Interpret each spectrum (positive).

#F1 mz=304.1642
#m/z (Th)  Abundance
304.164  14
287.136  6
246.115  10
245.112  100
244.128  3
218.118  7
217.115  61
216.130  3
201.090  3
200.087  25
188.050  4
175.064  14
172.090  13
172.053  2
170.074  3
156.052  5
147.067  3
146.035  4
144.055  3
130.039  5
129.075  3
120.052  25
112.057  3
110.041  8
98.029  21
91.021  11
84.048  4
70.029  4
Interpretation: Likely magnesium adduct ion: MgC14H29O3Cl+. Estimated probability 0.91. Eluted at 54 s.

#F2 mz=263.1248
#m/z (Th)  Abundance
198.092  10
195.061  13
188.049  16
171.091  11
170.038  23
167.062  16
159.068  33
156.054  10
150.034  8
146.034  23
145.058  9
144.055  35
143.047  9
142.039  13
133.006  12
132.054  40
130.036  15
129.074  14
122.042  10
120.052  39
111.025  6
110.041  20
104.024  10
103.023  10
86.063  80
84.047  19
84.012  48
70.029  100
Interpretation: Losses from the precursor: C5H8 to 195.061. By mass alone: 144.055 C8H6N3+. Formula: undetermined. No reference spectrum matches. Eluted at 54 s.

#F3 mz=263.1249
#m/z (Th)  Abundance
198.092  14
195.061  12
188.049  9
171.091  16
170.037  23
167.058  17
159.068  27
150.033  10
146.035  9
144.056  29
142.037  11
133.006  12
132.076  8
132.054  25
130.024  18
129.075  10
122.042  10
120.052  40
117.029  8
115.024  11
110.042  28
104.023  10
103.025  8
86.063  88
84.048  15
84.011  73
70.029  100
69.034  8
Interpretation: Losses from the precursor: C5H8 to 195.061. By mass alone: 144.056 C8H6N3+, 70.029 C3H4NO+, 69.034 C4H5O+. Formula: undetermined. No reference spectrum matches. Eluted at 55 s.

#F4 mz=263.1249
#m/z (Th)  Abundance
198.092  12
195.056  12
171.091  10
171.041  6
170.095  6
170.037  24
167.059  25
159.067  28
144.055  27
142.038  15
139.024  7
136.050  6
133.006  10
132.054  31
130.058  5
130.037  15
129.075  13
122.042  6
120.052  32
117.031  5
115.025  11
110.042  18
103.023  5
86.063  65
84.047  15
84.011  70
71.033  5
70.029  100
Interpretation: By mass alone: 171.091 C11H11N2+, 144.055 C8H6N3+. Formula: undetermined. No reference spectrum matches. Eluted at 57 s.

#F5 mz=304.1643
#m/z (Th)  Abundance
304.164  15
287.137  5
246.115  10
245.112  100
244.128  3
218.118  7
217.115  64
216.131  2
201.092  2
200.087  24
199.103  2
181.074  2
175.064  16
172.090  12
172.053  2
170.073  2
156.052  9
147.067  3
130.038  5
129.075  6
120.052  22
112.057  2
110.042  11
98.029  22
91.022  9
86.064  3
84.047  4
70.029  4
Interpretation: Likely magnesium adduct ion: MgC14H29O3Cl+. Estimated probability 0.91. Eluted at 57 s.

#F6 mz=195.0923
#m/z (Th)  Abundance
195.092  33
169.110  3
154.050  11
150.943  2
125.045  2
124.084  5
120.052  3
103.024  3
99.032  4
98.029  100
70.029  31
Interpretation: Formula: undetermined. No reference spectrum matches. Eluted at 57 s.

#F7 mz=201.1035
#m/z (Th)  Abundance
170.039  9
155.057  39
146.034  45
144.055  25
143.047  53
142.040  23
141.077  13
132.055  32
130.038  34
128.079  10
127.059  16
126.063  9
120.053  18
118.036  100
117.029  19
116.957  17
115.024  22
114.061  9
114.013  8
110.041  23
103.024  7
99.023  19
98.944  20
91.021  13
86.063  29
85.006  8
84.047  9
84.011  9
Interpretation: Losses from the precursor: C3H9NO2 to 110.041. Formula: undetermined. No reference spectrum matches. Eluted at 58 s.

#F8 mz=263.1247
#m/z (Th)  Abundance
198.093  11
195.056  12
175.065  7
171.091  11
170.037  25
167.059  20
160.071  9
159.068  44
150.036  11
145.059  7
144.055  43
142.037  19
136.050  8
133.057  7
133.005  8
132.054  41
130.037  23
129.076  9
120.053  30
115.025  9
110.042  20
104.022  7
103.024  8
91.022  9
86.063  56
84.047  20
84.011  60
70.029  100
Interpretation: By mass alone: 144.055 C8H6N3+. Formula: undetermined. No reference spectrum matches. Eluted at 58 s.

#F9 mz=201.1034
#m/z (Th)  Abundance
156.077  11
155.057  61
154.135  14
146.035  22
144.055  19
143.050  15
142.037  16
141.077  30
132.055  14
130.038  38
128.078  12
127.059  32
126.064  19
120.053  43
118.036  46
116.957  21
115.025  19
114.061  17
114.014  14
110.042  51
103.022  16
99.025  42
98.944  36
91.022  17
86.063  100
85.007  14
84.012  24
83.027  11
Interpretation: Formula: undetermined. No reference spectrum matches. Eluted at 62 s.

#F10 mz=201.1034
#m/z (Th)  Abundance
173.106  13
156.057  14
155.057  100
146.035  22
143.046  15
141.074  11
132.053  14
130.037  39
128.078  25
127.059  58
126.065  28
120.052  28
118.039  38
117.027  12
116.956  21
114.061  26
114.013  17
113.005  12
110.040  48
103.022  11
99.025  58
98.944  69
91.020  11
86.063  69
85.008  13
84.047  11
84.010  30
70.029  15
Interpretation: Losses from the precursor: C3H9NO2 to 110.040. By mass alone: 70.029 C3H4NO+. Formula: undetermined. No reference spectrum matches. Eluted at 63 s.

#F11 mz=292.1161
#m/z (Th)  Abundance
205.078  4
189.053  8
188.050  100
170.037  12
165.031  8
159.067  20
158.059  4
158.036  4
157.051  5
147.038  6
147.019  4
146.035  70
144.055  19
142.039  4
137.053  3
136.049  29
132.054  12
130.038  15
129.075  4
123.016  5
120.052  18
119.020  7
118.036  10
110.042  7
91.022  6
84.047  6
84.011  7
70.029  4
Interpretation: By mass alone: 157.051 C8H5N4+, 144.055 C8H6N3+. Formula: undetermined. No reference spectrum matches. Eluted at 65 s.

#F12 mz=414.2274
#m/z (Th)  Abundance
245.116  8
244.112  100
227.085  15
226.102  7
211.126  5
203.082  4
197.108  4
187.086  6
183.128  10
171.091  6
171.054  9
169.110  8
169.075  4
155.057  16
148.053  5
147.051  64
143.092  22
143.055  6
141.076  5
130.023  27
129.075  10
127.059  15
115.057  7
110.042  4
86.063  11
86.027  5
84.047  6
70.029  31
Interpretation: Likely magnesium adduct ion: MgC18H36N3O4S+. Estimated probability 0.63. Eluted at 65 s.

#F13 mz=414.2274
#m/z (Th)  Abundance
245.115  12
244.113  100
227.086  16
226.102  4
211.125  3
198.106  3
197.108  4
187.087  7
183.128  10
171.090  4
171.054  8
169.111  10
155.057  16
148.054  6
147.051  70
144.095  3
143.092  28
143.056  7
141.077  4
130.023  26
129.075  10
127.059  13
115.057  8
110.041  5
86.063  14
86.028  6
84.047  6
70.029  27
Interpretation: Likely magnesium adduct ion: MgC18H36N3O4S+. Estimated probability 0.63. Eluted at 67 s.

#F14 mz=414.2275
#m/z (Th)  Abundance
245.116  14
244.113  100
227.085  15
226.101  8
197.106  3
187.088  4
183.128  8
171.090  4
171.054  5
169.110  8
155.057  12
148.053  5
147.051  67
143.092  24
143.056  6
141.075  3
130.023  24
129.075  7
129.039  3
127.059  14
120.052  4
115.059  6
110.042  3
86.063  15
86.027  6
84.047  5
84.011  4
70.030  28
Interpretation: Likely magnesium adduct ion: MgC18H36N3O4S+. Estimated probability 0.63. Eluted at 68 s.

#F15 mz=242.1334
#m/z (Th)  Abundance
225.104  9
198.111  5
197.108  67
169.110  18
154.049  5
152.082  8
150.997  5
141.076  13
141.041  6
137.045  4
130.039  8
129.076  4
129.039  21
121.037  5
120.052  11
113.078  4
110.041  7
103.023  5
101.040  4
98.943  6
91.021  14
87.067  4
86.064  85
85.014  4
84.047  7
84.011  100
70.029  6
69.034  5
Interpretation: By mass alone: 152.082 C7H10N3O+, 70.029 C3H4NO+, 69.034 C4H5O+. Formula: undetermined. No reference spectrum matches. Eluted at 70 s.

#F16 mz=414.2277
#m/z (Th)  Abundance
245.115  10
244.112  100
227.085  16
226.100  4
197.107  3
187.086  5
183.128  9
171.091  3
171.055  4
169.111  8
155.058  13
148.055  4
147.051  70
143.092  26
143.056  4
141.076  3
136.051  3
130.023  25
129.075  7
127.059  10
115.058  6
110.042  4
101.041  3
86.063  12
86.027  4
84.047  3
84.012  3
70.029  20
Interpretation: Likely magnesium adduct ion: MgC18H36N3O4S+. Estimated probability 0.63. Eluted at 70 s.

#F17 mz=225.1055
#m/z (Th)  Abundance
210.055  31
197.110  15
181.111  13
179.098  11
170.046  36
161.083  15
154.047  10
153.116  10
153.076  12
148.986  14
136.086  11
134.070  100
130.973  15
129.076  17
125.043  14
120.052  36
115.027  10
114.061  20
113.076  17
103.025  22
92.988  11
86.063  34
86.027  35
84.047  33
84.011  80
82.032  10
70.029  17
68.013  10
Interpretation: Losses from the precursor: CO to 197.110. By mass alone: 70.029 C3H4NO+, 68.013 C3H2NO+. Formula: undetermined. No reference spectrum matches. Eluted at 71 s.

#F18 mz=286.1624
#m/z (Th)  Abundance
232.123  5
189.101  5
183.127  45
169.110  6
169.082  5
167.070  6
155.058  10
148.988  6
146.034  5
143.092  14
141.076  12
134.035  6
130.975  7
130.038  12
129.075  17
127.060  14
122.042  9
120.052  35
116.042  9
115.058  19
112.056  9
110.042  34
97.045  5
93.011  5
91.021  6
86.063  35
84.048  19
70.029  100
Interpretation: By mass alone: 143.092 C5H11N4O+, 70.029 C3H4NO+. Formula: undetermined. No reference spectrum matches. Eluted at 71 s.

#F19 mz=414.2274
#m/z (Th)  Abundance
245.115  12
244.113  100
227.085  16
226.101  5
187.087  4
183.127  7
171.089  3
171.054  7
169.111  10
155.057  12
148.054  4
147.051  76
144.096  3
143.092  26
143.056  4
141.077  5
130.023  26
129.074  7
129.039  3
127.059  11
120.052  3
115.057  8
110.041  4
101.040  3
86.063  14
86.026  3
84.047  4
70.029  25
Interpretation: Likely magnesium adduct ion: MgC18H36N3O4S+. Estimated probability 0.63. Eluted at 72 s.

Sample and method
Study organism: Skin microbe isolates
Mass spectrometer: impact HD
Study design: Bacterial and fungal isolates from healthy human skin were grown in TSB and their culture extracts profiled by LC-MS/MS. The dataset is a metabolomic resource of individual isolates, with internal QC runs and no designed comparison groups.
Medium: TSB
Setting: human skin isolate
Extract: SPE HLB, 100% MeOH elution
Material: culture extract of skin isolate
Project: Human Skin Microbiome Isolates
